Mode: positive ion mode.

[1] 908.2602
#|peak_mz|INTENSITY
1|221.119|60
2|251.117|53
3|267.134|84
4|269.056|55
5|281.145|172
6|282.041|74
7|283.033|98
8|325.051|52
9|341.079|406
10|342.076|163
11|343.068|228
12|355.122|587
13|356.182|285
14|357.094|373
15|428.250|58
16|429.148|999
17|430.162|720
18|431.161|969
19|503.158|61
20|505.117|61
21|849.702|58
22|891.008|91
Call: Reads as siloxane background ion. This scan alone may not settle the call. tR 24.3 min.

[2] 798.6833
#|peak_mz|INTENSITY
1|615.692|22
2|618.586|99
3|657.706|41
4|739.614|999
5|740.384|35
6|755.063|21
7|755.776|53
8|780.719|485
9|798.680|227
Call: Best ion formula, uncertain: C47H92NO8+. This scan alone may not settle the call. tR 24.2 min.

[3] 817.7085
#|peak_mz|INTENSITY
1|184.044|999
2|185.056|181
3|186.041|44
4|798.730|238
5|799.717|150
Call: Best ion formula, uncertain: C47H96N2O6P+. The selected precursor is its M+2 isotope peak. tR 24.4 min.

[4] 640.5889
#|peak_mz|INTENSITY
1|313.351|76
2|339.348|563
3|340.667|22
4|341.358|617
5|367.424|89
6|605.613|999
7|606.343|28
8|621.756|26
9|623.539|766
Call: Best ion formula, uncertain: C39H78NO5+. Some main peaks are unassigned, so the spectrum may be mixed. tR 24.4 min.

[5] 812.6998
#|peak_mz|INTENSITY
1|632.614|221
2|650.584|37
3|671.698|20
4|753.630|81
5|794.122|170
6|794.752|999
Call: Best ion formula, uncertain: C48H94NO8+. This scan alone may not settle the call. Some main peaks are unassigned, so the spectrum may be mixed. tR 24.6 min.

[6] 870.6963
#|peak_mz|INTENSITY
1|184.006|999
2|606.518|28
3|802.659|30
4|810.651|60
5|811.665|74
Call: Best ion formula, uncertain: C50H97NO8P+. tR 24.3 min.

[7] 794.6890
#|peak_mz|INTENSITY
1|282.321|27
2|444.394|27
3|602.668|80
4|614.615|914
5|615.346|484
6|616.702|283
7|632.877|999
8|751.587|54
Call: Best ion formula, uncertain: C48H92NO7+. Some main peaks are unassigned, so the spectrum may be mixed. tR 24.6 min.

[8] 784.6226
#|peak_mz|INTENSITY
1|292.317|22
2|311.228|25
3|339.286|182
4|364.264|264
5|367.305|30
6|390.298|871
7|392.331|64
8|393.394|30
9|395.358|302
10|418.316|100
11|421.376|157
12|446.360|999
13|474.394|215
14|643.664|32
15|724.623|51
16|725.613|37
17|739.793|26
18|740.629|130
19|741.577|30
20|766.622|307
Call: Best ion formula, uncertain: C45H87NO7P+. tR 24.1 min.

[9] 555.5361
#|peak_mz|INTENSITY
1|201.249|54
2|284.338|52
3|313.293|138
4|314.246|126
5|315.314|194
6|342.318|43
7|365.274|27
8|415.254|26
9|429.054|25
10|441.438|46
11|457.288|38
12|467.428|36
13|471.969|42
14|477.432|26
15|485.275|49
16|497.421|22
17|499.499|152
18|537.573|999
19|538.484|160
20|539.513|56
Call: Best ion formula, uncertain: C35H71O4+. Another ion of the same compound would help confirm this. Some main peaks are unassigned, so the spectrum may be mixed. tR 24.4 min.

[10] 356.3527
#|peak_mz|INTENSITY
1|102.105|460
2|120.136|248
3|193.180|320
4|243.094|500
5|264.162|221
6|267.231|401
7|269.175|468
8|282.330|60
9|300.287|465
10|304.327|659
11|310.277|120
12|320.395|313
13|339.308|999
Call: Best ion formula, uncertain: C22H46NO2+. Some main peaks are unassigned, so the spectrum may be mixed. tR 24.2 min.

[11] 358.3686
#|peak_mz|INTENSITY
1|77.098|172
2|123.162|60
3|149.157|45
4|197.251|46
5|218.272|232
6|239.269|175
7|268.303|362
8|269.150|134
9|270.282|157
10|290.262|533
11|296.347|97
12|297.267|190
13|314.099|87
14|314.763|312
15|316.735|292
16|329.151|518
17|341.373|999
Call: Best ion formula, uncertain: C22H48NO2+. tR 24.3 min.

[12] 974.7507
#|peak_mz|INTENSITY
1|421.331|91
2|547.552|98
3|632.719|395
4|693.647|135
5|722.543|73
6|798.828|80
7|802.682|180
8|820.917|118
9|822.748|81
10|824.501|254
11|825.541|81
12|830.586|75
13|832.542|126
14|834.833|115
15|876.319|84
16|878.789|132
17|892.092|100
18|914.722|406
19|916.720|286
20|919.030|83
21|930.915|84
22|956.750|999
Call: Best ion formula, uncertain: C54H104NO13+. tR 24.2 min.

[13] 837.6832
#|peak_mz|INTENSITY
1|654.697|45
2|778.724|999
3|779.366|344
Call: Best ion formula, uncertain: C47H95N2NaO6P+. This scan alone may not settle the call. Some main peaks are unassigned, so the spectrum may be mixed. tR 24.5 min.

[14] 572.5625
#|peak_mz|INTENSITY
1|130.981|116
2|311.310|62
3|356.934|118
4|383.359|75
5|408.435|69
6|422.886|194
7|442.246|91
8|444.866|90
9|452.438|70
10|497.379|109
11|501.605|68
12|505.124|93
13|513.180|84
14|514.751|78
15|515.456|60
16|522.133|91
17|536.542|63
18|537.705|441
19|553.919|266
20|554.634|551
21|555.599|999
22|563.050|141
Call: Best ion formula, uncertain: C35H74NO4+. This scan alone may not settle the call. tR 24.5 min.

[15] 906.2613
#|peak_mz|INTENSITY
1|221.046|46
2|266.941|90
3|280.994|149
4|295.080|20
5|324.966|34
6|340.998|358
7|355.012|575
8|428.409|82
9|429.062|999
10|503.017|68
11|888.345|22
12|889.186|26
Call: Reads as siloxane background ion. This scan alone may not settle the call. tR 24.3 min.

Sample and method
Organism or sample type: Homo sapiens
Instrument: LTQ Orbitrap Velos
Strain: HEK293T
Time: 48 h
Treatment: viral protein orf8 plasmid
Material: cells
Title: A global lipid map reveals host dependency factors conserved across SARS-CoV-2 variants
